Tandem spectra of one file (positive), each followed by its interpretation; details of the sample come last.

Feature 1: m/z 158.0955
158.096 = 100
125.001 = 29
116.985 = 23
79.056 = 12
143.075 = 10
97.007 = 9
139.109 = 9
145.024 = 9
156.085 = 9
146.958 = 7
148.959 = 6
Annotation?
Tentative composition C11H12N+. A better scan would help confirm this. Retention time: 1.8 min.

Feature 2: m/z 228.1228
182.081 = 100 C9H12NO3+ loss of C2H6O
183.083 = 20
164.069 = 12 C9H10NO2+ loss of C2H8O2
98.972 = 10
122.063 = 10
143.995 = 10
215.041 = 10
205.998 = 9
134.096 = 9 C9H12N+ loss of C2H6O4
156.105 = 8
172.108 = 8
135.076 = 8
207.130 = 8
195.064 = 7
105.034 = 7 C7H5O+
176.015 = 7
209.059 = 7
141.104 = 6
153.081 = 6
197.040 = 6
180.061 = 5
191.116 = 5
163.149 = 5
182.050 = 5
185.208 = 5
109.028 = 5 C6H5O2+
160.980 = 5
142.943 = 5
Identity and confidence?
Likely formula C11H17NO4 ([M+H]+, ion C11H18NO4+). Retention time: 2.3 min.

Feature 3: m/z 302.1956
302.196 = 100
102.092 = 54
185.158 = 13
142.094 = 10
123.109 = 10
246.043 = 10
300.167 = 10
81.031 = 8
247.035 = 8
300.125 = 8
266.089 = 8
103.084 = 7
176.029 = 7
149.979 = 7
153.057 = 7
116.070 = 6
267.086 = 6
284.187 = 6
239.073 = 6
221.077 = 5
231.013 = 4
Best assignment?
Tentative composition C15H28NO5+. A better scan would help confirm this. Retention time: 0.8 min.

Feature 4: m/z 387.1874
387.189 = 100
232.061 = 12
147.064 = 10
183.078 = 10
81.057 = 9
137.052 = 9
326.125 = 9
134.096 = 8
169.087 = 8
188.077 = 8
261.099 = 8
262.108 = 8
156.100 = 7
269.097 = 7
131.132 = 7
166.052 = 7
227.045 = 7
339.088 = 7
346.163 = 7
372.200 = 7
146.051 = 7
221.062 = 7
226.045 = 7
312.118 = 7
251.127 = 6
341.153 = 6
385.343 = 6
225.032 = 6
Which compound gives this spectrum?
Tentative composition C19H28N2NaO5+. Another ion of the same compound would help confirm this. Retention time: 2.9 min.

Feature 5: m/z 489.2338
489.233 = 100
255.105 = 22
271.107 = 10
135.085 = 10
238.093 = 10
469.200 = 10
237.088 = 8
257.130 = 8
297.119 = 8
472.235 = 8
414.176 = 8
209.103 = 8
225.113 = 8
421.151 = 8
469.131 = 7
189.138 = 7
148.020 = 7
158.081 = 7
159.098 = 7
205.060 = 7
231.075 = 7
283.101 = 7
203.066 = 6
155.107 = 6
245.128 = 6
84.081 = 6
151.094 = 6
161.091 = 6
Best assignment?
Fragments with one fitting formula: 161.091 C6H13N2O3+, 155.107 C9H15O2+, 84.081 C5H10N+. Possible markers: 84.081 (lysine or pipecolate immonium). Retention time: 2.5 min.

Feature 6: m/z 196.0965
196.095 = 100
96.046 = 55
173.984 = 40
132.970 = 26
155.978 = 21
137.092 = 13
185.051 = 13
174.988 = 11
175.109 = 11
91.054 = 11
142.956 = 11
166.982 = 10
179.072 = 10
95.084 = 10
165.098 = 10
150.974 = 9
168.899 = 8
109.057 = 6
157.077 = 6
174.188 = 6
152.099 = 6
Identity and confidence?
Tentative composition C10H14NO3+. Retention time: 0.6 min.

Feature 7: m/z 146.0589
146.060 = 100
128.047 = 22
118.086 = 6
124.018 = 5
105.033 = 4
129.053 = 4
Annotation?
Tentative composition C9H8NO+. A better scan would help confirm this. Retention time: 2.5 min.

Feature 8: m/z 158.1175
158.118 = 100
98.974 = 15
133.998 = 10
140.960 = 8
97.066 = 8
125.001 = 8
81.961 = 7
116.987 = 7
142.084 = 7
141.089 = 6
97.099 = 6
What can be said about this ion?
Tentative composition C8H16NO2+. Retention time: 2.1 min.

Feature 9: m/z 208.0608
162.054 = 100 C9H8NO2+ loss of CH2O2
208.061 = 42 C10H10NO4+ (precursor)
195.060 = 6
144.047 = 5
184.083 = 4
177.019 = 4 C9H5O4+ loss of CH5N
186.002 = 4
105.034 = 4
148.039 = 4
117.054 = 4
164.063 = 4
133.052 = 3
163.052 = 3
126.035 = 3
143.942 = 3
146.085 = 3
205.026 = 3
162.011 = 3
165.119 = 2
179.021 = 2
149.088 = 2
Best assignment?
Likely formula C10H9NO4 ([M+H]+, ion C10H10NO4+). Retention time: 1.4 min.

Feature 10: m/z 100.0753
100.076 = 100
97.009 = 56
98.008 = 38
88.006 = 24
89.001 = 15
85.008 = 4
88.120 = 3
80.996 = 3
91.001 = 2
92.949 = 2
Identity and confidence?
Tentative composition C5H10NO+. Possibly formed in the source. Some main peaks are unassigned, so the spectrum may be mixed. Retention time: 0.5 min.

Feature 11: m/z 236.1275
166.086 = 100 C9H12NO2+ loss of C4H6O
120.081 = 77 C8H10N+
190.122 = 38 C12H16NO+ loss of CH2O2
167.085 = 22
195.018 = 21
189.088 = 15
214.093 = 14
149.058 = 13
214.256 = 11
197.050 = 10
216.030 = 10
121.089 = 9
177.084 = 9
146.109 = 9
93.067 = 7
192.033 = 7
208.115 = 6
What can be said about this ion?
Tentative composition C13H18NO3+. Likely class: Carboxylic acids and derivatives. Retention time: 2.8 min.
Structure candidates for C13H17NO3 [M+H]+, most likely first: 0.29 2-(2-methylpropanoylamino)-3-phenylpropanoic acid, CC(C)C(=O)NC(Cc1ccccc1)C(=O)O; 0.16 Phe-C4:0, CCCC(=O)NC(Cc1ccccc1)C(=O)O; 0.55 none of these

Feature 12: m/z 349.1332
182.081 = 100 C9H12NO3+
164.070 = 85 C9H10NO2+
136.075 = 83 C8H10NO+
264.082 = 82 C14H16O3S+•
183.093 = 44
168.068 = 35
265.082 = 33
181.081 = 21
290.061 = 21 C13H12N3O3S+ (piece *C(=O)NS(=O)(=O)c1cnccc1Nc1cccc(C)c1)
257.131 = 18
219.060 = 16
125.016 = 13 C5H5N2S+
273.081 = 13 C13H13N4OS+ loss of C3H8O2
96.054 = 12
229.194 = 11
175.058 = 11 C11H11S+
230.066 = 11
347.158 = 11
183.064 = 10 C7H9N3O3+•
288.103 = 10
97.066 = 10
141.067 = 10
95.059 = 9
199.084 = 9 C7H11N4O3+
245.126 = 9
124.075 = 9 C7H10NO+
176.041 = 9
187.090 = 9 C8H15N2OS+
Best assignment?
Likely Torasemide, Cc1cccc(Nc2ccncc2S(=O)(=O)NC(=O)NC(C)C)c1 (C16H20N4O3S, [M+H]+). Retention time: 2.8 min.
Structure candidates for C16H20N4O3S [M+H]+, most likely first: 0.78 Torasemide, Cc1cccc(Nc2ccncc2S(=O)(=O)NC(=O)NC(C)C)c1; 0.07 1-[[4-(3-methylanilino)-3-pyridinyl]sulfonyl]-3-propylurea, CCCNC(=O)NS(=O)(=O)c1cnccc1Nc1cccc(C)c1; 0.05 Cc1ccc(Nc2ccncc2S(=O)(=O)NC(=O)NC(C)C)cc1; 0.10 none of these

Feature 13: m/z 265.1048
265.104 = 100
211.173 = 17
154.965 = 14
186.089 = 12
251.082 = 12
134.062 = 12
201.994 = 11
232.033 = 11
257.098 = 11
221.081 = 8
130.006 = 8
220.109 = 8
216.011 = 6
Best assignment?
Ion formula C12H18NaO5+; adduct and structure open. Another ion of the same compound would help confirm this. Retention time: 2.5 min.

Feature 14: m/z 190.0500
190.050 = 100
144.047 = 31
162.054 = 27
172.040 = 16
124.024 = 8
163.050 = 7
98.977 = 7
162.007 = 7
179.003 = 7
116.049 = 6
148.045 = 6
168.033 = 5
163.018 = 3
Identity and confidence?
Likely formula C10H7NO3 ([M+H]+, ion C10H8NO3+). Retention time: 1.3 min.

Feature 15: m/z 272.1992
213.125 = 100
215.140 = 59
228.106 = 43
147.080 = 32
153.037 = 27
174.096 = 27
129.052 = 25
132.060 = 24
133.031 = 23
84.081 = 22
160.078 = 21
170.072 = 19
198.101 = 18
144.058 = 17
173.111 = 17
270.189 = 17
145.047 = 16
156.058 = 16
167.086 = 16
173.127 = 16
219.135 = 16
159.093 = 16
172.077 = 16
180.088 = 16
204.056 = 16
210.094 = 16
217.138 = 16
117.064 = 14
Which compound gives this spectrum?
Neutral losses: C3H9N to 213.125. Fragments with one fitting formula: 84.081 C5H10N+. Possible markers: 84.081 (lysine or pipecolate immonium). Retention time: 2.8 min.

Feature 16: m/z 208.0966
120.081 = 100 C8H10N+ loss of C3H4O3
166.085 = 71
133.101 = 16 C10H13+ loss of CHNO3
162.091 = 13 C10H12NO+ loss of CH2O2
203.064 = 8
149.058 = 8
167.086 = 7
184.139 = 7
121.083 = 6
110.058 = 6
172.997 = 5
136.082 = 4
Best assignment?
Ion formula C11H14NO3+; adduct and structure open. Likely class: Carboxylic acids and derivatives. A better scan would help confirm this. Retention time: 2.5 min.

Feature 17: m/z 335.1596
257.130 = 100
303.133 = 84 C16H19N2O4+ loss of CH4O
285.123 = 68 C16H17N2O3+ loss of CH6O2
215.080 = 20 C9H13NO5+•
304.132 = 17
213.068 = 14
258.120 = 14 C11H18N2O5+•
244.116 = 14 C11H18NO5+ loss of C6H5N
229.134 = 12 C14H17N2O+
171.093 = 12
129.070 = 11 C10H9+
286.117 = 11
243.115 = 10
214.121 = 9 C14H16NO+
198.090 = 8 C13H12NO+
215.108 = 8
212.108 = 8 C14H14NO+
199.084 = 7
287.121 = 7
145.075 = 7 C9H9N2+
122.061 = 7
214.064 = 7
181.088 = 7
184.077 = 6 C12H10NO+
243.099 = 6
172.100 = 6
121.065 = 6 C8H9O+
304.174 = 6
Which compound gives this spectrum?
Tentative composition C17H23N2O5+. Retention time: 2.8 min.

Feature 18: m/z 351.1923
164.070 = 100 C9H10NO2+
136.074 = 42
182.083 = 39 C12H10N2+•
289.152 = 23 C16H21N2O3+ loss of C2H6O2
184.132 = 22
307.158 = 21
290.156 = 20
333.133 = 17
166.091 = 16
224.091 = 16 C11H14NO4+
218.116 = 16
187.111 = 15 C13H15O+
273.023 = 15
145.034 = 14
235.153 = 14 C11H23O5+
271.146 = 14
124.077 = 13
349.177 = 12
96.052 = 12
104.072 = 12 C4H10NO2+
248.030 = 12
151.062 = 11 C8H9NO2+•
272.134 = 11
317.148 = 11 C17H21N2O4+ loss of CH6O
183.011 = 11
200.102 = 10
222.159 = 10
97.060 = 10
What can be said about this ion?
Tentative composition C18H27N2O5+. Retention time: 2.7 min.

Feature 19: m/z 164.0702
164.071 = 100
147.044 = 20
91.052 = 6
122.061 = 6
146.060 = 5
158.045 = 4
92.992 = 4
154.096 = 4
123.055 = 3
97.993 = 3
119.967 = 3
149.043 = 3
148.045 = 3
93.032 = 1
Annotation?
Likely formula C9H9NO2 ([M+H]+, ion C9H10NO2+). Retention time: 2.4 min.
